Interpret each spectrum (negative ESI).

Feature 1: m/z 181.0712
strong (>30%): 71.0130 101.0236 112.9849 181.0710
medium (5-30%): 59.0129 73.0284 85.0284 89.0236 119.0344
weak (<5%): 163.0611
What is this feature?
Assigned ions: 101.0236 C4H5O3-, 71.0130 C3H3O2-. Likely Mannitol, OCC(O)C(O)C(O)C(O)CO or a close isomer (C6H14O6, [M-H]-). Likely class: Organooxygen compounds. Estimated probability 0.88. The spectrum may be mixed. Retention 2.5 min. CE 57.
Structure candidates for C6H14O6 [M-H]-, most likely first: Mannitol, OCC(O)C(O)C(O)C(O)CO, p=0.88; not listed, p=0.12

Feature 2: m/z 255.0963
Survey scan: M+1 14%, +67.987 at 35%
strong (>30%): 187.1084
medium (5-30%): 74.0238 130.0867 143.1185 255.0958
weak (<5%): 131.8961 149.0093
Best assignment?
Ion C9H16N2NaO5-, likely [M-H+HCOONa]- of C8H16N2O3; structure open. Likely class: Carboxylic acids and derivatives. Another ion of the same compound would help confirm this. Estimated probability 0.85. Retention 2.5 min. CE 57.

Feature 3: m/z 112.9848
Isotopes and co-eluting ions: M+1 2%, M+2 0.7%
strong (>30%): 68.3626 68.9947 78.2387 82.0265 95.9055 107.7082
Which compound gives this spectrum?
Mass differences fit CO2 to 68.9947. Tentatively Trifluoroacetic acid, O=C(O)C(F)(F)F (C2HF3O2, [M-H]-). Some main peaks are unassigned, so the spectrum may be mixed. Retention 2.5 min. CE 57.

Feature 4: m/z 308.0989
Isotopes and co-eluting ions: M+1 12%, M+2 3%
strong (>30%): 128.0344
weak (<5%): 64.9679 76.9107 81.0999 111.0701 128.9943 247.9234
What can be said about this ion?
Mass differences fit C6H12O6 to 128.0344. Best ion formula, uncertain: C11H18NO9-. Estimated probability 0.63. Retention 2.6 min. CE 57.
Structure candidates for C11H19NO9 [M-H]-, most likely first: NC(CCC(=O)OC1OC(CO)C(O)C(O)C1O)C(=O)O, p=0.42; not listed, p=0.58

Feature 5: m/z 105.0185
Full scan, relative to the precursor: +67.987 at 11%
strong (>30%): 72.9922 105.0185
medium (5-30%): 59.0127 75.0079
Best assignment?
Mass differences fit CH2O to 75.0079, CH4O to 72.9922, CH2O2 to 59.0127. Fragments: 75.0079 C2H3O3-, 72.9922 C2HO3-, 59.0127 C2H3O2-. Best ion formula, uncertain: C3H5O4-. Estimated probability 0.85. Retention 2.6 min. CE 57.

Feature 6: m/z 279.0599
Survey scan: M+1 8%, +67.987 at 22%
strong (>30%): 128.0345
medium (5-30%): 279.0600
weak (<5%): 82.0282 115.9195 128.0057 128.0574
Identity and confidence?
Tentatively PyroGlu-Glu, O=C(O)CCC(NC(=O)C1CCC(=O)N1)C(=O)O or a related isomer (C10H14N2O6, [M+Na-2H]-). Likely class: Carboxylic acids and derivatives. Another ion of the same compound would help confirm this. Estimated probability 0.65. Retention 2.6 min. CE 57.

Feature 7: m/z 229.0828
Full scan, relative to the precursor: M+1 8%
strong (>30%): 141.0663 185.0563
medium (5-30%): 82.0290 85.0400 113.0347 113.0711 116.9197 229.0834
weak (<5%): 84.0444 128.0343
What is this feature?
Assigned ions: 185.0563 C7H9N2O4-, 141.0663 C6H9N2O2-, 82.0290 C4H4NO-. Likely CC(O)C(NC(=O)C1CCC(=O)N1)C(=O)O or a close isomer (C9H14N2O5, [M-H]-). Likely class: Carboxylic acids and derivatives. Estimated probability 0.72. Retention 2.6 min. CE 57.
Structure candidates for C9H14N2O5 [M-H]-, most likely first: CC(O)C(NC(=O)C1CCC(=O)N1)C(=O)O, p=0.72; not listed, p=0.28

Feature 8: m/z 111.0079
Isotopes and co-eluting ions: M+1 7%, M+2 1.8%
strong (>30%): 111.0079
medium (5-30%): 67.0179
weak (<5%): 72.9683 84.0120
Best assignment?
Mass differences fit CO2 to 67.0179. Ion C5H3O3-, likely [M-H]- of C5H4O3; structure open. A better scan would help confirm this. Estimated probability 0.85. Retention 2.6 min. CE 57.
Structure candidates for C5H4O3 [M-H]-, most likely first: 3-Furoic acid, O=C(O)c1ccoc1, p=0.32; 5-oxo-2H-furan-3-carbaldehyde, O=CC1=CC(=O)OC1, p=0.05; 2-Furoic acid, O=C(O)c1ccco1, p=0.04; not listed, p=0.59

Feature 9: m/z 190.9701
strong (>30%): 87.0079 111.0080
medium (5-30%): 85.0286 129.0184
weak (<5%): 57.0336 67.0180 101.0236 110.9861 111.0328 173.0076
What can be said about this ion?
No formula scored well. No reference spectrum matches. The spectrum may be mixed. Retention 2.6 min. CE 57.

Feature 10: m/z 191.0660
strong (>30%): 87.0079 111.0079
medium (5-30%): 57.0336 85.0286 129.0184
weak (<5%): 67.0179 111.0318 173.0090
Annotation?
Assigned ions: 111.0079 C5H3O3-, 87.0079 C3H3O3-. Best ion formula, uncertain: C6H11N2O5-. Estimated probability 0.80. The spectrum may be mixed. Retention 2.6 min. CE 57.

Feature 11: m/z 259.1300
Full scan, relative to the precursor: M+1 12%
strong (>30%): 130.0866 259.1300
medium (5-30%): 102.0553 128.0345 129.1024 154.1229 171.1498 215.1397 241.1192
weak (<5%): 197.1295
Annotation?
Mass differences fit H2O to 241.1192, CO2 to 215.1397, C5H7NO3 to 130.0866. Fragments: 241.1192 C11H17N2O4-, 215.1397 C10H19N2O3-, 130.0866 C6H12NO2-, 128.0345 C5H6NO3-. Tentatively Leu-Glu, CC(C)CC(N)C(=O)NC(CCC(=O)O)C(=O)O or a related isomer (C11H20N2O5, [M-H]-). Likely class: Carboxylic acids and derivatives. Estimated probability 0.69. Retention 2.6 min. CE 57.
Structure candidates for C11H20N2O5 [M-H]-, most likely first: Leu-Glu, CC(C)CC(N)C(=O)NC(CCC(=O)O)C(=O)O, p=0.10; Isoleucylglutamate, CCC(C)C(N)C(=O)NC(CCC(=O)O)C(=O)O, p=0.07; not listed, p=0.83

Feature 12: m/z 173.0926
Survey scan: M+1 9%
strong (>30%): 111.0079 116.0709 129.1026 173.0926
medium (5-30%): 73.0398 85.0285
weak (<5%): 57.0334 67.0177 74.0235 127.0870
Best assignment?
Mass differences fit CO2 to 129.1026. Assigned ions: 129.1026 C6H13N2O-, 116.0709 C5H10NO2-, 85.0285 C4H5O2-, 73.0398 C2H5N2O-. Tentatively Gly-Val, CC(C)C(NC(=O)CN)C(=O)O or a related isomer (C7H14N2O3, [M-H]-). Likely class: Carboxylic acids and derivatives. Estimated probability 0.69. Retention 2.6 min. CE 57.
Structure candidates for C7H14N2O3 [M-H]-, most likely first: Gly-Val, CC(C)C(NC(=O)CN)C(=O)O, p=0.69; Glycylnorvaline, CCCC(NC(=O)CN)C(=O)O, p=0.04; not listed, p=0.27

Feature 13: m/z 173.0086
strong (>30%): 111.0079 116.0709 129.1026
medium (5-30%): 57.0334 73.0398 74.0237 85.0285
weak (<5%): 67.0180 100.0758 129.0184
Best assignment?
Assigned ions: 111.0079 C5H3O3-, 85.0285 C4H5O2-. Ion C6H5O6-, likely [M-H]- of C6H6O6; structure open. The spectrum may be mixed. Retention 2.6 min. CE 57.

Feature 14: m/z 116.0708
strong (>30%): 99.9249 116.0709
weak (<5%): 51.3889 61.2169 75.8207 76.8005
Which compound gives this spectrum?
Ion formula C5H10NO2-; adduct and structure open. A better scan would help confirm this. The spectrum may be mixed. Retention 2.6 min. CE 57.

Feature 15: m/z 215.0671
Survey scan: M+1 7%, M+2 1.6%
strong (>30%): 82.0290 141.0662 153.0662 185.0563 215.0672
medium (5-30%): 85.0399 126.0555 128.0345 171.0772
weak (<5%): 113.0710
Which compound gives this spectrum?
Mass differences fit CH2O to 185.0563, C2H2O3 to 141.0662. Fragment formulas: 185.0563 C7H9N2O4-, 153.0662 C7H9N2O2-, 141.0662 C6H9N2O2-. Likely O=C1CCC(C(=O)NC(CO)C(=O)O)N1 or a close isomer (C8H12N2O5, [M-H]-). Estimated probability 0.72. Retention 2.6 min. CE 57.
Structure candidates for C8H12N2O5 [M-H]-, most likely first: O=C1CCC(C(=O)NC(CO)C(=O)O)N1, p=0.72; not listed, p=0.28

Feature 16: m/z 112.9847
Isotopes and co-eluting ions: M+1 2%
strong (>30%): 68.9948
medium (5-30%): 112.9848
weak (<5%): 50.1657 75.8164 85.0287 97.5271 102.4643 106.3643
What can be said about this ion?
Mass differences fit CO2 to 68.9948. Likely Trifluoroacetic acid, O=C(O)C(F)(F)F (C2HF3O2, [M-H]-). Likely class: Carboxylic acids and derivatives. Estimated probability 0.82. Retention 2.6 min. CE 57.
Structure candidates for C2HF3O2 [M-H]-, most likely first: Trifluoroacetic acid, O=C(O)C(F)(F)F, p=0.82; not listed, p=0.18

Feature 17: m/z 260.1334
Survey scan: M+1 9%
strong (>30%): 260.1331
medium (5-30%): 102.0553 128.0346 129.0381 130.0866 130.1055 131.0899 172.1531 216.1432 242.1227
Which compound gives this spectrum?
Mass differences fit H2O to 242.1227, CO2 to 216.1432, C5H7NO3 to 131.0899. Ion formula C11H19N2O5-; adduct and structure open. The selected precursor is its M+1 isotope peak. Retention 2.6 min. CE 57.

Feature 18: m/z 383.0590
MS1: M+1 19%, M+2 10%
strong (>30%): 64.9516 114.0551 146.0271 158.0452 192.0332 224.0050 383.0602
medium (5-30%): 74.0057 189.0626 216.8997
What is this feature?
Main product ions: 192.0332 C6H10NO4S-, 158.0452 C6H8NO4-, 114.0551 C5H8NO2-, 64.9516 HS2-. Best ion formula, uncertain: C12H19N2O8S2-. Estimated probability 0.83. Retention 2.7 min. CE 57.

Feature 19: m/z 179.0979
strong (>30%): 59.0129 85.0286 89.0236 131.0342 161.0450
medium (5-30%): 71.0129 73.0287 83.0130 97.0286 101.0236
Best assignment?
No formula scored well. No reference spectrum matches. The spectrum may be mixed. Retention 2.7 min. CE 57.

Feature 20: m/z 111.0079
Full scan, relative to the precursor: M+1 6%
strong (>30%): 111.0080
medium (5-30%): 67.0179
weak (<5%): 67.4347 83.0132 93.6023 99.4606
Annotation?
Mass differences fit CO to 83.0132, CO2 to 67.0179. Ion C5H3O3-, likely [M-H]- of C5H4O3; structure open. A better scan would help confirm this. Estimated probability 0.81. Retention 2.7 min. CE 57.
Structure candidates for C5H4O3 [M-H]-, most likely first: 3-Furoic acid, O=C(O)c1ccoc1, p=0.32; 2-Furoic acid, O=C(O)c1ccco1, p=0.07; 5-oxo-2H-furan-3-carbaldehyde, O=CC1=CC(=O)OC1, p=0.03; not listed, p=0.58

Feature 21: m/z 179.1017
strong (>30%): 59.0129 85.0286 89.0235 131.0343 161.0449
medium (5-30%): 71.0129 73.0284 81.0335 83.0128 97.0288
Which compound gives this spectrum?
No formula scored well. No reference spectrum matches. The spectrum may be mixed. Retention 2.7 min. CE 57.

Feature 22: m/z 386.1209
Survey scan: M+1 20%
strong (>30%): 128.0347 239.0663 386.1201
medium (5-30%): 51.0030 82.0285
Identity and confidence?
Ion formula C15H20N3O9-; adduct and structure open. A better scan would help confirm this. Estimated probability 0.97. Retention 2.7 min. CE 57.

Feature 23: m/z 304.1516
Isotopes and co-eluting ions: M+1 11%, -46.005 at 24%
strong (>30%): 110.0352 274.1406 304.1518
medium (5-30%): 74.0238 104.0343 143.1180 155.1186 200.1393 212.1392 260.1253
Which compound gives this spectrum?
Mass differences fit CH2O to 274.1406. Best ion formula, uncertain: C12H22N3O6-. Estimated probability 0.51. Retention 2.7 min. CE 57.

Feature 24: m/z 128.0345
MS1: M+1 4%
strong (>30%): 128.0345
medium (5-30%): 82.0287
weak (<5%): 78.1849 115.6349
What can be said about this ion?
Mass differences fit CH2O2 to 82.0287. Ion formula C5H6NO3-; adduct and structure open. A better scan would help confirm this. Retention 2.7 min. CE 57.

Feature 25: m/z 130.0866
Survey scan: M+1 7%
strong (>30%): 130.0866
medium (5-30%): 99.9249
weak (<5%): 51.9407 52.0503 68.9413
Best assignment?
Best ion formula, uncertain: C6H12NO2-. Retention 2.7 min. CE 57.

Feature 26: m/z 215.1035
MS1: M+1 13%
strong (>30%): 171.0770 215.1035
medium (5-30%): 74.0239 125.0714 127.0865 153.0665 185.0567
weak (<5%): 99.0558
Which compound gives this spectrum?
Fragment formulas: 171.0770 C7H11N2O3-, 153.0665 C7H9N2O2-, 127.0865 C6H11N2O-. Likely prolylthreonine, CC(O)C(NC(=O)C1CCCN1)C(=O)O or a close isomer (C9H16N2O4, [M-H]-). Likely class: Carboxylic acids and derivatives. Estimated probability 0.74. Retention 2.7 min. CE 57.
Structure candidates for C9H16N2O4 [M-H]-, most likely first: prolylthreonine, CC(O)C(NC(=O)C1CCCN1)C(=O)O, p=0.74; not listed, p=0.26

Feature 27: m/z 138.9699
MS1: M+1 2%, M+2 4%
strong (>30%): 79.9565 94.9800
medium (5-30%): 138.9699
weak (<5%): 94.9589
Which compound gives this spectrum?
Mass differences fit CO2 to 94.9800. Likely Sulfoacetic acid, O=C(O)CS(=O)(=O)O (C2H4O5S, [M-H]-). Likely class: Organic sulfonic acids and derivatives. Estimated probability 0.80. Retention 2.7 min. CE 57.
Structure candidates for C2H4O5S [M-H]-, most likely first: Sulfoacetic acid, O=C(O)CS(=O)(=O)O, p=0.80; not listed, p=0.20

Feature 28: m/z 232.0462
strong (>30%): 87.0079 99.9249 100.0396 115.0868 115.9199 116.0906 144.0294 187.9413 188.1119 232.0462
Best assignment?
Ion formula C8H10NO7-; adduct and structure open. The spectrum may be mixed. Retention 2.7 min. CE 57.

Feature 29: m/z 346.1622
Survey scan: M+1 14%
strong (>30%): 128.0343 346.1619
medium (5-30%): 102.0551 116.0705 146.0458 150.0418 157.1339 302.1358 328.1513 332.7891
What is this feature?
Mass differences fit H2O to 328.1513. Assigned ions: 328.1513 C14H22N3O6-, 302.1358 C12H20N3O6-, 128.0343 C5H6NO3-, 102.0551 C4H8NO2-. Best ion formula, uncertain: C14H24N3O7-. Estimated probability 0.51. Retention 2.7 min. CE 57.
Structure candidates for C14H25N3O7 [M-H]-, most likely first: Val-Thr-Glu, CC(C)C(N)C(=O)NC(C(=O)NC(CCC(=O)O)C(=O)O)C(C)O, p=0.30; not listed, p=0.70

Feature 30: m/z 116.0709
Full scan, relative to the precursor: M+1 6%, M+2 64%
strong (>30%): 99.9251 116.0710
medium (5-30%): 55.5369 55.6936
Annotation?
Ion formula C5H10NO2-; adduct and structure open. A better scan would help confirm this. Retention 2.7 min. CE 57.

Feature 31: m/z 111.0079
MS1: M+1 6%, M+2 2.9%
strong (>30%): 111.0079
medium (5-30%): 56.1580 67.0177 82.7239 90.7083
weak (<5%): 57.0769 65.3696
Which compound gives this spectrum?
Mass differences fit CO2 to 67.0177. Ion formula C5H3O3-; adduct and structure open. A better scan would help confirm this. Retention 2.7 min. CE 57.

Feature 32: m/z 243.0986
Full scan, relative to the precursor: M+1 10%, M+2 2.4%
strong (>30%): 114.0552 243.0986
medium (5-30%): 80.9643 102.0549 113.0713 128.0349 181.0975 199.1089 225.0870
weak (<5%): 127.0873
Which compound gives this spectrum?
Mass differences fit H2O to 225.0870, CO2 to 199.1089, C5H7NO3 to 114.0552. Fragments: 225.0870 C10H13N2O4-, 199.1089 C9H15N2O3-, 114.0552 C5H8NO2-, 113.0713 C5H9N2O-. Tentatively Prolylglutamic acid, O=C(O)CCC(NC(=O)C1CCCN1)C(=O)O or a related isomer (C10H16N2O5, [M-H]-). Estimated probability 0.60. Retention 2.8 min. CE 57.
Structure candidates for C10H16N2O5 [M-H]-, most likely first: Prolylglutamic acid, O=C(O)CCC(NC(=O)C1CCCN1)C(=O)O, p=0.60; not listed, p=0.40

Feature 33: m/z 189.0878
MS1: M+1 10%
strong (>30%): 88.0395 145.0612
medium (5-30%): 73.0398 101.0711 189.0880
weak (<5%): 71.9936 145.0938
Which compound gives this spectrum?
Peaks explained: 145.0612 C5H9N2O3-, 101.0711 C4H9N2O-, 88.0395 C3H6NO2-. Tentatively H-thr-ala-oh, CC(NC(=O)C(N)C(C)O)C(=O)O or a related isomer (C7H14N2O4, [M-H]-). Likely class: Carboxylic acids and derivatives. Estimated probability 0.57. Retention 2.8 min. CE 57.
Structure candidates for C7H14N2O4 [M-H]-, most likely first: H-thr-ala-oh, CC(NC(=O)C(N)C(C)O)C(=O)O, p=0.57; not listed, p=0.43

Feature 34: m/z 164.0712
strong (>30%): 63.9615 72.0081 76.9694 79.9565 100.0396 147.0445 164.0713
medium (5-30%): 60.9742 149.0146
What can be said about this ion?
Mass differences fit NH3 to 147.0445. Fragments: 147.0445 C9H7O2-, 100.0396 C4H6NO2-, 72.0081 C2H2NO2-. [M-H]- of C9H11NO2: Phenylalanine, NC(Cc1ccccc1)C(=O)O. The spectrum may be mixed. Retention 2.8 min. CE 57.

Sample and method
MS platform: Thermo Q Exactive HF hybrid Orbitrap
Study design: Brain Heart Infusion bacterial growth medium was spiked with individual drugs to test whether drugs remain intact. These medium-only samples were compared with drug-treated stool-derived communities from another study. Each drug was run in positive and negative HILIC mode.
Run details: treatment: Palonosetronhydrochloride; dose: 20 µM; material: bacterial growth medium; run type: medium control; medium: Brain Heart Infusion
Dataset: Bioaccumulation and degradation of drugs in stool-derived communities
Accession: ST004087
